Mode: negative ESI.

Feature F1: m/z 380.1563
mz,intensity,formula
380.1557,999,C15H26NO10- (precursor)
313.0622,16,
308.1398,40,
301.0070,29,
300.9698,29,
255.0736,16,
212.9019,17,
198.1346,17,
146.0813,474,C6H12NO3-
119.0347,19,C4H7O4-
113.0240,21,C5H5O3-
101.0240,46,C4H5O3-
89.0236,38,C3H5O3-
88.0396,31,C3H6NO2-
71.0495,31,C4H7O-
71.0126,151,C3H3O2-
59.0127,91,C2H3O2-
ID: Tentative composition C15H26NO10-. A better scan would help confirm this. Estimated probability 0.71. It comes off at 4.7 min. Collision energy 40.
Chance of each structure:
- CC(=O)NC1C(C)OC(CO)C(OC2OC(CO)C(O)C(O)C2O)C1O as [M-H]-: 11%
- CC(=O)NC1C(C)OC(CO)C(O)C1OC1OC(CO)C(O)C(O)C1O as [M-H]-: 7%
- OCC1OC(OC2CN3C(CO)C(O)C(O)C3C2CO)C(O)C(O)C1O as [M-H]-: 5%
- OCC1OC(OC2CCCN3CC(O)C(O)C23)C(O)C(O)C1O as [M+HCOO]-: 4%
- CC(C)(CO)C(O)C(=O)NCC(C(=O)O)C1OC(CO)C(O)C(O)C1O as [M-H]-: 4%
- none of these: 69%

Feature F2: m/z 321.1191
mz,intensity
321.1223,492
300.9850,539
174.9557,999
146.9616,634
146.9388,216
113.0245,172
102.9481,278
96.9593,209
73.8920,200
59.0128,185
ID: Tentative composition C13H21O9-. Another ion of the same compound would help confirm this. Some main peaks are unassigned, so the spectrum may be mixed. It comes off at 4.7 min. Collision energy 40.

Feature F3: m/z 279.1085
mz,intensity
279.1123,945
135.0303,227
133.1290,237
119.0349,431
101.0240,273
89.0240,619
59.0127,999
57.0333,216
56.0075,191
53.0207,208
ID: No annotation. It comes off at 4.7 min. Collision energy 40.

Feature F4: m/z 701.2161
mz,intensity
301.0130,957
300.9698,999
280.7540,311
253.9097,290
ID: Tentative composition C27H41O21-. Another ion of the same compound would help confirm this. It comes off at 4.7 min. Collision energy 40.

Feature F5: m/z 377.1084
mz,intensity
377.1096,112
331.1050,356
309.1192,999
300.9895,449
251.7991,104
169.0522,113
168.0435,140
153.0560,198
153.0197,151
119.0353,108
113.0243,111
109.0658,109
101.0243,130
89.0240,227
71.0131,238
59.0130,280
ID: The ion is C15H21O11-. A better scan would help confirm this. It comes off at 4.7 min. Collision energy 40.

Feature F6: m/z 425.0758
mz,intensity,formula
425.0759,999,C15H21O12S- (precursor)
413.2703,75,
300.9791,216,
241.0052,99,
225.0117,67,
215.9238,741,
158.1724,76,
131.0079,72,
113.0246,101,C5H5O3-
104.0120,65,
101.0235,110,C4H5O3-
96.9591,862,HO4S-
71.0131,100,C3H3O2-
59.0129,91,C2H3O2-
ID: Tentative composition C15H21O12S-. Estimated probability 0.76. It comes off at 4.7 min. Collision energy 40.

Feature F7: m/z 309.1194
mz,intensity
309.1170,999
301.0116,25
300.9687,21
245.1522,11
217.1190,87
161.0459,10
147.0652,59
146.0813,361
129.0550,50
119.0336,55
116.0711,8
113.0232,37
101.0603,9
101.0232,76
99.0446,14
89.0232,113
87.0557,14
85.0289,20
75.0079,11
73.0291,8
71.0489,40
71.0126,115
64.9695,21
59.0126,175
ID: Mass differences fit C6H10O5 to 147.0652, C6H12O6 to 129.0550. It comes off at 4.7 min. Collision energy 40.

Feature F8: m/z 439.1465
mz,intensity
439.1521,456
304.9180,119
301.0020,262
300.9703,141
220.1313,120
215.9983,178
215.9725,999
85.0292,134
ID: Tentative composition C17H27O13-. Another ion of the same compound would help confirm this. Some main peaks are unassigned, so the spectrum may be mixed. It comes off at 4.7 min. Collision energy 40.

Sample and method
Organism: Triticum aestivum
Acquired on: Thermo Q Exactive HF-X Orbitrap
Sample metadata: extract: 80% methanol; strain: Zhoumai 22; method: negative polarity, C18; material: grain; chromatography: Reversed phase; Thermo Hypersil GOLD C18 (100 x 2.1mm, 1.9um); sample source: wheat grains
Title: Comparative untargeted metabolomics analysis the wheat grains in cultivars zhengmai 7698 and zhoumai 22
